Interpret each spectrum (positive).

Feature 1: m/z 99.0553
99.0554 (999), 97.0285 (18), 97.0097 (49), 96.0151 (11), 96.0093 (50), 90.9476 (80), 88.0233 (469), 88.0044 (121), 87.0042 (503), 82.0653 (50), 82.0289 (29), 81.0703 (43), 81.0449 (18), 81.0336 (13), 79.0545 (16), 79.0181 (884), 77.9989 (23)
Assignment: Unassigned. Elutes at 0.5 min.

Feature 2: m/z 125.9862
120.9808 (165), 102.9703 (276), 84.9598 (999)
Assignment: Reads as calcium adduct ion (CaC3H4NO2+). Elutes at 0.5 min.

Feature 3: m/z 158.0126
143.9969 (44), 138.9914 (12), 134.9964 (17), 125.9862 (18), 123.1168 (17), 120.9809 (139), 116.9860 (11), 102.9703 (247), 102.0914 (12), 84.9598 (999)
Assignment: Reads as calcium adduct ion (CaC4H8NO3+). Elutes at 0.3 min.

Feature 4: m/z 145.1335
127.0756 (32), 122.0194 (131), 121.9662 (54), 120.9809 (16), 102.9703 (29), 100.1123 (16), 100.0758 (999, C5H10NO+ loss of C2H7N), 99.0803 (11), 99.0442 (14), 90.0197 (13), 86.0966 (33), 85.9632 (39), 85.0650 (15), 85.0285 (24), 84.9599 (124), 81.0701 (22), 81.0146 (35)
Assignment: C7H17N2O+; most likely C7H16N2O as [M+H]+. No structure assigned. Elutes at 0.5 min.

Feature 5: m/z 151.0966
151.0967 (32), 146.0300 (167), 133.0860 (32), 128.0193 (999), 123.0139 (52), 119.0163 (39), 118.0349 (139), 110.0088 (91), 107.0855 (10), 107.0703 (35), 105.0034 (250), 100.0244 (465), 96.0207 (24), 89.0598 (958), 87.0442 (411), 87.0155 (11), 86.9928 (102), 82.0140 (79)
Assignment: Ion formula C6H15O4+; adduct and structure open. Much of the strong signal is not assigned to this ion. Elutes at 0.4 min.

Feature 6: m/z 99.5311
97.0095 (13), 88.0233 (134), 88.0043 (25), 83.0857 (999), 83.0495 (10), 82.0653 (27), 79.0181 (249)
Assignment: Unassigned. Elutes at 0.4 min.

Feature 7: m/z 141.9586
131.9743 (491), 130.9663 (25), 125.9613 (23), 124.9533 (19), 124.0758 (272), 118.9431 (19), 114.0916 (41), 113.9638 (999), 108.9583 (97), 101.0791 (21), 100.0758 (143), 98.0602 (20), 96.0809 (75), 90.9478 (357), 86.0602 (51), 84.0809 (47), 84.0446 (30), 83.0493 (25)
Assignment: Reads as iron adduct ion (FeC3H4NO2+). Elutes at 0.5 min.

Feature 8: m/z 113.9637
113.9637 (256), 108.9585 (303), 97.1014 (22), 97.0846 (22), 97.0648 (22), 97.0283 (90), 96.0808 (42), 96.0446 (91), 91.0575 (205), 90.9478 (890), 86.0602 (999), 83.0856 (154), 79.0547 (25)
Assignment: Unassigned. Elutes at 0.6 min.

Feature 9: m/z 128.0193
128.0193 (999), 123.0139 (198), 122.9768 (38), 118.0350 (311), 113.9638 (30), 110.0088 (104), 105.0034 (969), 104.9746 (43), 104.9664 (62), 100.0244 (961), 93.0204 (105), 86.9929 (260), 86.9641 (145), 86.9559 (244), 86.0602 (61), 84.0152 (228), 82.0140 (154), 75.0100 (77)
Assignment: Reads as magnesium adduct ion (MgC3H6NO3+). Elutes at 0.3 min.

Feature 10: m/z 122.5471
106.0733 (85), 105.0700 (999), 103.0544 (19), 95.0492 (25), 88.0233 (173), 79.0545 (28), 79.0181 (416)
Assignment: Not annotated. Elutes at 0.6 min.

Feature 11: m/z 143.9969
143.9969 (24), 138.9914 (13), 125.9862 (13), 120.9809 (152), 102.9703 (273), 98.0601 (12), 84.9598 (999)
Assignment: Reads as calcium adduct ion (CaC4H5N2Na+). Elutes at 0.4 min.

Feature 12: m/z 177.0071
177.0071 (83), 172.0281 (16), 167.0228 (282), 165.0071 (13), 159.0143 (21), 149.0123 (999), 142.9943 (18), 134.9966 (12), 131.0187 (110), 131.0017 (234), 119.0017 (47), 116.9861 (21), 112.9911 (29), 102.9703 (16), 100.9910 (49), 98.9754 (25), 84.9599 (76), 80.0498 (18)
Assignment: Reads as metal adduct ion. Elutes at 0.4 min.

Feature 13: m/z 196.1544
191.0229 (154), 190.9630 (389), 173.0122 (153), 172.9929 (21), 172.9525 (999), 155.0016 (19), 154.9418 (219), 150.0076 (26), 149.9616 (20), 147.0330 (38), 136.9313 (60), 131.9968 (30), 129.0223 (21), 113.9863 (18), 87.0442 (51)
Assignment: Best ion formula, uncertain: C8H22NO4+. This ion alone may not settle the call. Much of the strong signal is not assigned to this ion. Elutes at 0.4 min.

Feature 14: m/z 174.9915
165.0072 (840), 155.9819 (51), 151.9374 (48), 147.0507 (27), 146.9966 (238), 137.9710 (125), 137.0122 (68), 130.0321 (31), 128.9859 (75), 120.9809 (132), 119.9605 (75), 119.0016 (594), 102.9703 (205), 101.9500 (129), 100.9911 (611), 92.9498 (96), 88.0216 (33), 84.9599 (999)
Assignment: Reads as calcium adduct ion (CaC4H7O5+). Elutes at 0.4 min.

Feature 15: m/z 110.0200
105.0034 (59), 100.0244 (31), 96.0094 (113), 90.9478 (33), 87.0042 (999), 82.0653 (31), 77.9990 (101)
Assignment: Reads as magnesium adduct ion (MgC2H4N3O+). Elutes at 0.5 min.

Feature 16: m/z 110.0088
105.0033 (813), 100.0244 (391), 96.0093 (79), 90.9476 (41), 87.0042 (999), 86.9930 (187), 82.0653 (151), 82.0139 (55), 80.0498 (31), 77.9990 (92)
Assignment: Reads as magnesium adduct ion (MgC3H4NO2+). Elutes at 0.4 min.

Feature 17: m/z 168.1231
151.0966 (562, C6H15O4+ loss of NH3), 150.0919 (21), 145.0095 (11), 144.9978 (91), 143.9967 (23), 133.0860 (123, C6H13O3+ loss of H2O + NH3), 130.9820 (40), 126.0554 (11), 121.9847 (14), 120.9809 (62), 116.9661 (14), 107.0703 (65, C4H11O3+ loss of C2H7NO), 103.9735 (30), 102.9704 (104), 89.0598 (999, C4H9O2+ loss of C2H9NO2), 85.9632 (107), 84.9598 (498)
Assignment: Tentatively Triethylene glycol, OCCOCCOCCO (C6H14O4, [M+NH4]+). Likely class: Organooxygen compounds. Elutes at 0.5 min.
Structure candidates for C6H14O4 [M+NH4]+, most likely first: 0.64 Triethylene glycol, OCCOCCOCCO; 0.36 not listed

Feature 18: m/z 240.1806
240.1807 (16, C10H26NO5+ precursor), 223.0531 (11), 195.1229 (999, C8H19O5+ loss of C2H7N), 177.1125 (89, C8H17O4+ loss of C2H9NO), 151.0966 (63, C6H15O4+ loss of C4H11NO), 133.0860 (405), 107.0703 (67, C4H11O3+), 89.0598 (690, C4H9O2+), 84.9597 (11)
Assignment: Tentatively 3,6,9,12-Tetraoxatetradecan-1-ol, CCOCCOCCOCCOCCO or a related isomer (C10H22O5, [M+NH4]+). Likely class: Organooxygen compounds. Elutes at 0.5 min.
Structure candidates for C10H22O5 [M+NH4]+, most likely first: 0.43 3,6,9,12-Tetraoxatetradecan-1-ol, CCOCCOCCOCCOCCO; 0.57 not listed

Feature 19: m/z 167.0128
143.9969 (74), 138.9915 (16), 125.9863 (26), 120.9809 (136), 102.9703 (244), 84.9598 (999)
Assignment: Reads as inorganic or metal-containing ion. Elutes at 0.5 min.

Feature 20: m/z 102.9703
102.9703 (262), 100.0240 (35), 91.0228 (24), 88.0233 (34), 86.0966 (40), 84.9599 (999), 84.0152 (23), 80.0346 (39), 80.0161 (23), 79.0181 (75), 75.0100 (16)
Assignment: Neutral losses: H2O to 84.9599. Elutes at 0.4 min.

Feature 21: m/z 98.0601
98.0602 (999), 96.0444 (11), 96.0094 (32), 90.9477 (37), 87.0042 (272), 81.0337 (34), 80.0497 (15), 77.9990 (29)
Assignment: Ion formula C5H8NO+; adduct and structure open. Elutes at 0.6 min.

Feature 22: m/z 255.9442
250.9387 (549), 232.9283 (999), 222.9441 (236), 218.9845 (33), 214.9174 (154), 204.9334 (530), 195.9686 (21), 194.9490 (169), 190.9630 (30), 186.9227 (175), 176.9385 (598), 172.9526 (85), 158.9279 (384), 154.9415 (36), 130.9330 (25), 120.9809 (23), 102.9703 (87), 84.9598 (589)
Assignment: Reads as inorganic or metal-containing ion. Elutes at 0.4 min.

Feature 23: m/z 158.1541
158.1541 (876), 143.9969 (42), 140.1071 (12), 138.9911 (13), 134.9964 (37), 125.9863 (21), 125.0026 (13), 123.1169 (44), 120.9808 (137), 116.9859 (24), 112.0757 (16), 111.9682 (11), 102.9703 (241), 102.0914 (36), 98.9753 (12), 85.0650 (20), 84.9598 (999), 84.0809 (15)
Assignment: Best ion formula, uncertain: C9H20NO+. Much of the strong signal is not assigned to this ion. Elutes at 0.4 min.

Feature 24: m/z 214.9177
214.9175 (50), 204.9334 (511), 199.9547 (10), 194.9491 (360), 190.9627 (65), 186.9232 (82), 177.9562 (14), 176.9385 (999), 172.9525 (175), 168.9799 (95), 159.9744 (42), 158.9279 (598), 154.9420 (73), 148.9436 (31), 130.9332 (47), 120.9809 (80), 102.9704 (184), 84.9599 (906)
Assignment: Reads as inorganic or metal-containing ion. Elutes at 0.4 min.

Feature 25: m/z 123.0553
123.0553 (999, C6H7N2O+ precursor), 118.0350 (11), 106.0652 (16), 106.0290 (9), 105.0372 (11), 100.0244 (42), 96.0444 (36, C5H6NO+ loss of HCN), 95.0492 (16), 88.0233 (267), 80.0497 (100, C5H6N+ loss of HNCO), 80.0161 (10), 79.0181 (691, C5H3O+ loss of CH4N2)
Assignment: Likely Nicotinamide, NC(=O)c1cccnc1 (C6H6N2O, [M+H]+). Likely class: Pyridines and derivatives. Elutes at 0.4 min.
Structure candidates for C6H6N2O [M+H]+, most likely first: 0.71 Nicotinamide, NC(=O)c1cccnc1; 0.29 not listed

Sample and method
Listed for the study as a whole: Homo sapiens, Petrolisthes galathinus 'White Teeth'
MS platform: Q Exactive
Preparation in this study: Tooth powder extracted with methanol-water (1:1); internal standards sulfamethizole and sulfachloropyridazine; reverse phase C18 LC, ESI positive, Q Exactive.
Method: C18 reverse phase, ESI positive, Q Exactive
Extract: methanol-water (1:1)
Dataset: phase2 1000 teeth
